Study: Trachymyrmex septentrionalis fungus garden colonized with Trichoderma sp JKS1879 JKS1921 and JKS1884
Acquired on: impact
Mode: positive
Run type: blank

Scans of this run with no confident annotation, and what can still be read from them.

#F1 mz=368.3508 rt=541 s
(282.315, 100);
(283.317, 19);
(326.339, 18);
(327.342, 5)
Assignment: The ion is C23H46NO2+. A better scan would help confirm this.

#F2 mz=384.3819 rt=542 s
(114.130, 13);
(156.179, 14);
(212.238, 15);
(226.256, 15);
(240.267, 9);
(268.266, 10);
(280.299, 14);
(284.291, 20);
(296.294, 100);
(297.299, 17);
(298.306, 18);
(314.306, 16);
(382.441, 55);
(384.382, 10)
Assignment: Best ion formula, uncertain: C24H50NO2+. A better scan would help confirm this.

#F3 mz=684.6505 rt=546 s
(252.269, 7) = C17H34N+;
(264.268, 40) = C18H34N+;
(265.254, 15) = C18H33O+;
(270.280, 6) = C17H36NO+;
(282.280, 100) = C18H36NO+;
(283.283, 17);
(300.289, 39);
(301.292, 11);
(318.299, 7);
(648.629, 11) = C42H82NO3+ (loss of 2 H2O);
(649.626, 5);
(666.639, 40) = C42H84NO4+ (loss of H2O);
(667.641, 18)
Assignment: A weak lead: Cer 42:0;O4, C42H85NO5, [M+H]+. Confidence 0.53.

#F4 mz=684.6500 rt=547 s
(252.269, 12) = C17H34N+;
(264.269, 47) = C18H34N+;
(265.255, 19) = C18H33O+;
(270.279, 7) = C17H36NO+;
(282.279, 100) = C18H36NO+;
(283.282, 21);
(300.288, 45);
(301.291, 11);
(318.298, 6);
(384.382, 6);
(648.631, 13) = C42H82NO3+ (loss of 2 H2O);
(649.631, 7);
(666.641, 44) = C42H84NO4+ (loss of H2O);
(667.643, 22)
Assignment: A weak lead: Cer 42:0;O4, C42H85NO5, [M+H]+. Confidence 0.53.

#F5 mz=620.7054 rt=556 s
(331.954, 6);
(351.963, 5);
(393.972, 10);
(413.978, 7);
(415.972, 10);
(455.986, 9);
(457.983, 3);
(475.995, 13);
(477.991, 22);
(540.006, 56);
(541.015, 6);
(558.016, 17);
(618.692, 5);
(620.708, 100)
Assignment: Reads as inorganic or metal-containing ion. Confidence 0.80.

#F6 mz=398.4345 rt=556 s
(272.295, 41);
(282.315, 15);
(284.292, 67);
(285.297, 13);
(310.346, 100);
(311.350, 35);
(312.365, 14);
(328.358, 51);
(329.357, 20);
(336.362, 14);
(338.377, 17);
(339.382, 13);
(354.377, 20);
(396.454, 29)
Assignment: Best ion formula, uncertain: C26H56NO+.

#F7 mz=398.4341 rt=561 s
(184.204, 7);
(198.223, 8) = C13H28N+;
(272.296, 13) = C17H38NO+;
(282.313, 6);
(310.347, 100) = C21H44N+ (loss of C5H12O);
(311.344, 15);
(312.367, 10);
(328.359, 47) = C21H46NO+ (loss of C5H10);
(329.361, 10);
(338.377, 6);
(354.409, 6) = C24H52N+ (loss of C2H4O);
(396.423, 15);
(396.456, 12);
(398.430, 6)
Assignment: Best ion formula, uncertain: C26H56NO+. Confidence 0.75.

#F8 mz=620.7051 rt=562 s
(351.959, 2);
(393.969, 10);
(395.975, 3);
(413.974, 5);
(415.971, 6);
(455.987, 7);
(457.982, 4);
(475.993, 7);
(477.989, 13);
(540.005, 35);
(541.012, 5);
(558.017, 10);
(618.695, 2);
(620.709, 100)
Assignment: Reads as inorganic or metal-containing ion. Confidence 0.80.

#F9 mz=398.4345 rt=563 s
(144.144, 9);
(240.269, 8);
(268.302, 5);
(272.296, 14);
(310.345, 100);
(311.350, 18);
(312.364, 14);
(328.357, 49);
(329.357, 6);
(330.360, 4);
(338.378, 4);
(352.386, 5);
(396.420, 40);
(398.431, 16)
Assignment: Best ion formula, uncertain: C26H56NO+. A better scan would help confirm this.

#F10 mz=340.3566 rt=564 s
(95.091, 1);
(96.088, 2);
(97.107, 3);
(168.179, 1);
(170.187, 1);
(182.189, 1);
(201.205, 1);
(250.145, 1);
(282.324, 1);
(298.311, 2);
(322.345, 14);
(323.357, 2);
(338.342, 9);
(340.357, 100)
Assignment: Best ion formula, uncertain: C22H46NO+.

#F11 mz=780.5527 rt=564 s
(146.985, 49) = C4H4O4P+;
(184.075, 100);
(208.001, 8);
(575.501, 14);
(576.504, 6);
(597.485, 29);
(598.487, 14);
(599.496, 5);
(721.479, 13) = C39H71NaO8P+ (loss of C3H9N);
(722.485, 9);
(780.545, 19)
Assignment: Best ion formula, uncertain: C42H80NNaO8P+. Likely class: Glycerophospholipids. Confidence 0.62.

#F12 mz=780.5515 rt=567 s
(146.985, 54) = C4H4O4P+;
(184.075, 100);
(208.000, 13) = C3H8NNaO6P+;
(575.503, 15);
(597.485, 29);
(598.487, 8);
(721.481, 14) = C39H71NaO8P+ (loss of C3H9N);
(722.482, 7) = C38H70NNaO8P+ (loss of C4H10);
(780.549, 17) = C42H80NNaO8P+ (precursor)
Assignment: Best ion formula, uncertain: C42H80NNaO8P+. Likely class: Glycerophospholipids. Confidence 0.62.

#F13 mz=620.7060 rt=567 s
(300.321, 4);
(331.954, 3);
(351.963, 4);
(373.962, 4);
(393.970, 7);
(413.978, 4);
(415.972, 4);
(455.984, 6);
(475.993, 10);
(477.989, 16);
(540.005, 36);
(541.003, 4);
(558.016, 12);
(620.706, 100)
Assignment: Reads as inorganic or metal-containing ion. Confidence 0.80.

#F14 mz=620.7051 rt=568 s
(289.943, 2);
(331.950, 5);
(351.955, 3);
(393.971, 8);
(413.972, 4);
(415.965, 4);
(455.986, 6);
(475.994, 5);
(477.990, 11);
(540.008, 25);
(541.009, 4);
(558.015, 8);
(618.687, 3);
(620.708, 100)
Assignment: Reads as inorganic or metal-containing ion. Confidence 0.80.

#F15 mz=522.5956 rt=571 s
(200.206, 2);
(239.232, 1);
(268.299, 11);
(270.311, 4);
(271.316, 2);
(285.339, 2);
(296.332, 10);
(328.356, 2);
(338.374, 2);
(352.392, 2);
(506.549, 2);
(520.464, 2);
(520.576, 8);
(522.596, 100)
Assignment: The ion is C36H76N+.

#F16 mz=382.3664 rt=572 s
(282.315, 100) = C19H40N+;
(283.317, 13);
(284.329, 6);
(312.317, 14);
(313.332, 4);
(322.349, 8) = C22H44N+ (loss of C2H4O2);
(340.388, 21);
(341.361, 7);
(380.391, 11);
(380.425, 28)
Assignment: C24H48NO2+; most likely C24H47NO2 as [M+H]+. No structure assigned. Confidence 0.80.

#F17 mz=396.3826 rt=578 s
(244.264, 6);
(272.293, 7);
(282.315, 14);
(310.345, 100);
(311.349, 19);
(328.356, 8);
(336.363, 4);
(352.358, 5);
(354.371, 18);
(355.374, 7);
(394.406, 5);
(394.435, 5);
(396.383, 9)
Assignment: Best ion formula, uncertain: C25H50NO2+. This spectrum alone may not be enough to confirm it.

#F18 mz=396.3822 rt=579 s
(244.264, 11) = C15H34NO+;
(272.295, 8) = C17H38NO+;
(282.311, 6);
(310.346, 100) = C21H44N+ (loss of C4H6O2);
(311.350, 18);
(328.359, 9) = C21H46NO+ (loss of C4H4O);
(338.380, 5) = C23H48N+ (loss of C2H2O2);
(340.356, 4);
(354.373, 18) = C23H48NO+ (loss of C2H2O);
(355.372, 5);
(394.404, 8)
Assignment: Best ion formula, uncertain: C25H50NO2+. Confidence 0.64.

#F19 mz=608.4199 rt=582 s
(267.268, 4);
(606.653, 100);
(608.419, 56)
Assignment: Best ion formula, uncertain: C36H60NNaO3P+. This ion alone may not settle the call.

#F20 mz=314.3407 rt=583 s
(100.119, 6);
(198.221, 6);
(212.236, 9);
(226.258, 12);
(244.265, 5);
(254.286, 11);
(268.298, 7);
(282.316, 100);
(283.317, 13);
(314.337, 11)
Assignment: Precursor loses CH4O to 282.316. Tentative formulas, best first: C20H44NO+, score 0.54. If right, neutral C20H43NO, [M+H]+. If C20H44NO+: fragments: 282.316 C19H40N+, 254.286 C17H36N+, 244.265 C15H34NO+, 198.221 C13H28N+.

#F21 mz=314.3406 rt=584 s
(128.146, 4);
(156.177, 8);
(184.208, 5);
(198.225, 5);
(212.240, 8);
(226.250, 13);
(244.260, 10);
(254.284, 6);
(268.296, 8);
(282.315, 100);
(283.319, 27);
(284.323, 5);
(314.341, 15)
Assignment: Precursor loses CH4O to 282.315. Tentative formulas, best first: C20H44NO+, score 0.38.

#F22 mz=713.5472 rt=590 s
(433.307, 100) = C28H42NaO2+;
(434.310, 30);
(435.315, 5);
(713.550, 36) = C46H74NaO4+ (precursor)
Assignment: Best ion formula, uncertain: C46H74NaO4+. Likely class: Steroids and steroid derivatives. Confidence 0.63.
Candidates for C46H74O4 [M+Na]+, with the chance of each: CCCCCC=CCC=CCCCCCCCC(=O)OC1CCC2(C)C3CCC4(C)C(C(C)C=CC(C)C(C)C)CCC4C34C=CC2(C1)OO4 (30%); Erinarol B, CCCCCC=CCC=CCCCCCCCC(=O)OC1C2=C3CCC(C(C)C=CC(C)C(C)C)C3(C)CCC2C2(C)CCC(O)CC23OC13 (6%); CCCCCC=CCC=CCCCCCCCC(=O)OC1CCC2(C)C3CCC4(C)C(CCC4C(C)C=CC(C)C(C)C)C3=CC(=O)C2(O)C1 (in silico) (3%); none of these (61%)

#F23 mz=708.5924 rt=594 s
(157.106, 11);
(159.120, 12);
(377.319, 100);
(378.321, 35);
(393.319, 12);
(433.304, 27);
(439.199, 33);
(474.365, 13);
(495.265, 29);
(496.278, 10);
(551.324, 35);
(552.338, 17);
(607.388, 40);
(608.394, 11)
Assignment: Best ion formula, uncertain: C46H78NO4+. Some main peaks are unassigned, so the spectrum may be mixed.

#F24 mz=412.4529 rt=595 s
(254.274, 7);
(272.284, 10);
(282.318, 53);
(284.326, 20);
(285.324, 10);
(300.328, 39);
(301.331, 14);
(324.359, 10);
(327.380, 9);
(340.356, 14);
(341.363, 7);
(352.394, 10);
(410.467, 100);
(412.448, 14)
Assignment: Best ion formula, uncertain: C27H58NO+. A better scan would help confirm this. Some main peaks are unassigned, so the spectrum may be mixed.

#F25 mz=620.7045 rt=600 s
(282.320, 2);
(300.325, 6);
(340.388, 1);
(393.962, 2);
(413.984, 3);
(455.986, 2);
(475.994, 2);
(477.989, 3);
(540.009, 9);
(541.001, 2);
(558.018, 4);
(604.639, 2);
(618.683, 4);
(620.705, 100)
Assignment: Reads as inorganic or metal-containing ion. A better scan would help confirm this. Confidence 0.78.

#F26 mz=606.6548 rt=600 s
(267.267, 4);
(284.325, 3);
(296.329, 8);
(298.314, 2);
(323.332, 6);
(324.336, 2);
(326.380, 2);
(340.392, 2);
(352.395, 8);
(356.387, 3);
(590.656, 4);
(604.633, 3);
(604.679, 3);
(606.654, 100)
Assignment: Reads as siloxane background ion. A better scan would help confirm this. Confidence 0.93.

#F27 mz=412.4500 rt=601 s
(226.254, 8) = C15H32N+;
(268.294, 8);
(282.317, 100) = C19H40N+;
(283.319, 22);
(284.330, 34);
(285.339, 8);
(300.326, 88) = C19H42NO+;
(301.327, 13);
(310.349, 21) = C21H44N+;
(312.362, 11) = C21H46N+;
(328.358, 20) = C21H46NO+ (loss of C6H12);
(410.433, 11);
(410.468, 39);
(412.448, 17)
Assignment: Best ion formula, uncertain: C27H58NO+. Confidence 0.74.

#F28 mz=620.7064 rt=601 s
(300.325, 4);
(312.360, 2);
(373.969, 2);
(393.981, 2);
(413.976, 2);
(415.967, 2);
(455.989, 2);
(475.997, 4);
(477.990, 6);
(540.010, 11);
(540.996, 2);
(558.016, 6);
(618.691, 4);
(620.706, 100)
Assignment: Reads as inorganic or metal-containing ion. A better scan would help confirm this. Confidence 0.78.

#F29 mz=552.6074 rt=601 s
(267.268, 27) = C18H35O+;
(268.274, 4);
(282.316, 5) = C19H40N+;
(284.332, 5) = C19H42N+;
(296.331, 75) = C20H42N+;
(297.336, 13);
(298.344, 4);
(300.328, 8) = C19H42NO+;
(356.386, 11);
(534.598, 11) = C37H76N+ (loss of H2O);
(535.601, 9);
(550.626, 87);
(552.607, 100) = C37H78NO+ (precursor)
Assignment: Best ion formula, uncertain: C37H78NO+. Confidence 0.72.
